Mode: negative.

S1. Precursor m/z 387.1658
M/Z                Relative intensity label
59.0138            100                C2H3O2-
106.1028           20
117.1369           25
265.2749           18
Which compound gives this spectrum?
Best ion formula, uncertain: C18H27O9-. The spectrum may be mixed. Observed at 761 s. Collision energy 30.

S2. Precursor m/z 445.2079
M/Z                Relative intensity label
57.0348            31                 C3H5O-
59.0138            100                C2H3O2-
87.0088            30                 C3H3O3-
361.1469           22
Which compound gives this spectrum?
Composition C21H33O10-; not identified further. This scan alone may not settle the call. The spectrum may be mixed. Observed at 761 s. Collision energy 30.

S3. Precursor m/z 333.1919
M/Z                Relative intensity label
57.0346            24                 C3H5O-
59.0139            100                C2H3O2-
73.0297            25                 C3H5O2-
87.0089            45                 C3H3O3-
89.8956            20
95.0511            20                 C6H7O-
113.0609           20                 C6H9O2-
232.9455           25
Annotation?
Best ion formula, uncertain: C16H29O7-. This ion alone may not settle the call. The spectrum may be mixed. Observed at 761 s. Collision energy 30.

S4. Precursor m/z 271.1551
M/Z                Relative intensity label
57.0344            57                 C3H5O-
59.0140            79                 C2H3O2-
87.0089            100                C3H3O3-
97.0659            60                 C6H9O-
155.0737           58
183.1021           56                 C10H15O3-
271.1562           84                 precursor
What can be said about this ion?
Composition C14H23O5-; not identified further. This scan alone may not settle the call. The spectrum may be mixed. Observed at 761 s. Collision energy 30.

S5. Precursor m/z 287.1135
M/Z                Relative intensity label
59.0138            100                C2H3O2-
67.9293            5
77.0522            5
79.9136            5
87.0083            6                  C3H3O3-
99.0452            7                  C5H7O2-
147.1653           5
185.9636           6
203.9743           15
227.9741           18
287.1154           10                 precursor
Annotation?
Best ion formula, uncertain: C13H19O7-. The spectrum may be mixed. Observed at 762 s. Collision energy 30.

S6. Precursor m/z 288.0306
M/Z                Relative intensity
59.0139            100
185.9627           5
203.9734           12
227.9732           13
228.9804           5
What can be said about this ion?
Tentative formulas, best first: C11H12Cl2N3O2- (66% of fragment height). The spectrum may be mixed. Observed at 762 s. Collision energy 30.

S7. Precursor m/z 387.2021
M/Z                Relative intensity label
58.0448            14
59.0138            100                C2H3O2-
87.0092            18                 C3H3O3-
266.1427           13
281.9563           13
387.2044           24                 precursor
What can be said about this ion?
Best ion formula, uncertain: C19H31O8-. The spectrum may be mixed. Observed at 762 s. Collision energy 30.

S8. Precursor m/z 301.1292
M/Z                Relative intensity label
52.9110            15
59.0139            100                C2H3O2-
87.0088            29                 C3H3O3-
127.0777           21
218.7791           16
288.7232           18
Best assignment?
Composition C14H21O7-; not identified further. This scan alone may not settle the call. The spectrum may be mixed. Observed at 762 s. Collision energy 30.

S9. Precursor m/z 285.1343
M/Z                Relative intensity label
59.0139            100                C2H3O2-
87.0090            45                 C3H3O3-
139.0733           28
157.8024           27
285.1353           36                 precursor
What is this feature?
Best ion formula, uncertain: C14H21O6-. The spectrum may be mixed. Observed at 762 s. Collision energy 30.

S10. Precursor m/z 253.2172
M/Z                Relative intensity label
151.0772           11
188.1232           10
209.1543           80                 C13H21O2-
253.2169           100                precursor
What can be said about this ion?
C16H29O2-; most likely C16H30O2 as [M-H]-. No structure assigned. The spectrum may be mixed. Observed at 762 s. Collision energy 30.

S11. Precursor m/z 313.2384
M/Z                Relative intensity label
59.0138            100                C2H3O2-
87.0088            27                 C3H3O3-
89.8665            19
91.0222            36
156.8410           18
228.8872           19
313.2386           81                 precursor
Which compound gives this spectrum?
Best ion formula, uncertain: C18H33O4-. The spectrum may be mixed. Observed at 762 s. Collision energy 30.

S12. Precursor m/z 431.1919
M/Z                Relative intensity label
59.0138            100                C2H3O2-
74.9595            17
87.0089            19                 C3H3O3-
99.0449            26                 C5H7O2-
143.0699           19
188.9594           17
Annotation?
Best ion formula, uncertain: C20H31O10-. The spectrum may be mixed. Observed at 762 s. Collision energy 30.

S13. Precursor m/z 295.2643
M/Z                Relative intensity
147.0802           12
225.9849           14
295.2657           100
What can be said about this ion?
Best ion formula, uncertain: C19H35O2-. This ion alone may not settle the call. The spectrum may be mixed. Observed at 762 s. Collision energy 30.

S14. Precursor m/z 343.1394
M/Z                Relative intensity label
57.0346            39                 C3H5O-
59.0140            100                C2H3O2-
65.9029            32
87.0081            37                 C3H3O3-
223.7415           28
247.8253           27
What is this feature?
Best ion formula, uncertain: C16H23O8-. The spectrum may be mixed. Observed at 762 s. Collision energy 30.

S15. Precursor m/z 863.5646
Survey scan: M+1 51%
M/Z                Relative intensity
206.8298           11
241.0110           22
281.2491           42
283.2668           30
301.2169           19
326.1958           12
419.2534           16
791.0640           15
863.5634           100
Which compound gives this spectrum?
A weak lead: PI 36:1, C45H85O13P, [M-H]-. Observed at 762 s. Collision energy 30.

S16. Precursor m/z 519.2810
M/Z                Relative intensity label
59.0138            100                C2H3O2-
87.0084            55                 C3H3O3-
127.0396           46                 C6H7O3-
139.9780           40
293.3067           46
358.9173           42
Which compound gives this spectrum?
Best ion formula, uncertain: C25H43O11-. This scan alone may not settle the call. The spectrum may be mixed. Observed at 762 s. Collision energy 30.

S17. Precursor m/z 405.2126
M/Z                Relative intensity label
56.9284            21
59.0139            100                C2H3O2-
99.0456            26                 C5H7O2-
163.9437           24
What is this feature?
Best ion formula, uncertain: C19H33O9-. The spectrum may be mixed. Observed at 762 s. Collision energy 30.

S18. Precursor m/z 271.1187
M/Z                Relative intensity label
59.0141            33                 C2H3O2-
84.9591            26
183.1033           35                 C10H15O3-
271.1192           100                precursor
What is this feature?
Best ion formula, uncertain: C13H19O6-. The spectrum may be mixed. Observed at 763 s. Collision energy 30.

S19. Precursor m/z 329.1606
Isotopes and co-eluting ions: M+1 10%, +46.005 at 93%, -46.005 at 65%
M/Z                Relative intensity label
59.0138            100                C2H3O2-
60.0190            20
71.1050            23
87.0086            46                 C3H3O3-
143.0711           37                 C7H11O3-
329.1609           81                 precursor
What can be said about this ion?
Composition C16H25O7-; not identified further. This scan alone may not settle the call. Observed at 763 s. Collision energy 30.

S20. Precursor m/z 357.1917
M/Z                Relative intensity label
59.0140            100                C2H3O2-
80.9274            32
87.0091            66                 C3H3O3-
182.9280           31
352.9494           31
Identity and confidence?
Best ion formula, uncertain: C18H29O7-. The spectrum may be mixed. Observed at 763 s. Collision energy 30.

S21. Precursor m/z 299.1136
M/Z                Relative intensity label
59.0138            100                C2H3O2-
87.0090            89                 C3H3O3-
97.0662            58                 C6H9O-
121.9187           48
121.9296           54
145.8148           54
281.2125           62
What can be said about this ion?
Composition C14H19O7-; not identified further. This scan alone may not settle the call. The spectrum may be mixed. Observed at 763 s. Collision energy 30.

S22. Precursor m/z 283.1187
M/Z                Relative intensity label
59.0139            50                 C2H3O2-
80.9351            54
83.0503            87                 C5H7O-
98.8843            52
99.0449            100                C5H7O2-
239.2023           59
283.1175           52                 precursor
Annotation?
Composition C14H19O6-; not identified further. This scan alone may not settle the call. The spectrum may be mixed. Observed at 763 s. Collision energy 30.

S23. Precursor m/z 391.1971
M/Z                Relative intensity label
59.0139            100                C2H3O2-
95.0505            22                 C6H7O-
99.0453            18                 C5H7O2-
157.1672           18
166.8662           17
What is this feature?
Best ion formula, uncertain: C18H31O9-. The spectrum may be mixed. Observed at 764 s. Collision energy 30.

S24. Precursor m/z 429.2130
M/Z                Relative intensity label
59.0139            100                C2H3O2-
87.0089            28                 C3H3O3-
92.9219            29
Which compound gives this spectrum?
Best ion formula, uncertain: C21H33O9-. This scan alone may not settle the call. The spectrum may be mixed. Observed at 764 s. Collision energy 30.

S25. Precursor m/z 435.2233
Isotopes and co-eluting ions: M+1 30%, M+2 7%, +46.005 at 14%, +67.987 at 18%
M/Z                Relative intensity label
59.0138            100                C2H3O2-
71.0681            39
220.0896           41                 C16H12O-•
255.2359           46
What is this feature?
Composition C20H35O10-; not identified further. This scan alone may not settle the call. Observed at 764 s. Collision energy 30.

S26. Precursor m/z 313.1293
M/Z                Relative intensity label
59.0137            100                C2H3O2-
87.0091            33                 C3H3O3-
91.0220            40
135.8788           23
168.8744           22
What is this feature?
Best ion formula, uncertain: C15H21O7-. This scan alone may not settle the call. The spectrum may be mixed. Observed at 764 s. Collision energy 30.

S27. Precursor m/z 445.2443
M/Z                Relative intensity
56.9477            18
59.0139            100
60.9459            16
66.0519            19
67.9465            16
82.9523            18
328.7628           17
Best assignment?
Best ion formula, uncertain: C22H37O9-. This scan alone may not settle the call. Much of the strong signal is not assigned to this ion. The spectrum may be mixed. Observed at 764 s. Collision energy 30.

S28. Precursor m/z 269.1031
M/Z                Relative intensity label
72.9934            100                C2HO3-
188.8135           94
Annotation?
Best ion formula, uncertain: C13H17O6-. This scan alone may not settle the call. The spectrum may be mixed. Observed at 764 s. Collision energy 30.

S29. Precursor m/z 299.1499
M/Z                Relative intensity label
59.0140            100                C2H3O2-
87.0091            97                 C3H3O3-
184.2229           38
199.0323           40
217.0042           68
299.1497           93                 precursor
Which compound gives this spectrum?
Best ion formula, uncertain: C15H23O6-. This scan alone may not settle the call. The spectrum may be mixed. Observed at 764 s. Collision energy 30.

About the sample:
Organism or sample type: Caenorhabditis elegans
Mass spectrometer: Thermo Orbitrap ID-X Tribrid
Study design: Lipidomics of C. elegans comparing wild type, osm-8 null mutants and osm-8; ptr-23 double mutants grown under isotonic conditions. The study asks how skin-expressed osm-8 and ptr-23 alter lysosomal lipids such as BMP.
Method: negative mode lipidomics, C18
Time: day 1 adult
Genotype: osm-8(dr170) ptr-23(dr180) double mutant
Material: whole worms (day 1 adults)
Medium: NGM plates with OP50, 51 mM NaCl
Data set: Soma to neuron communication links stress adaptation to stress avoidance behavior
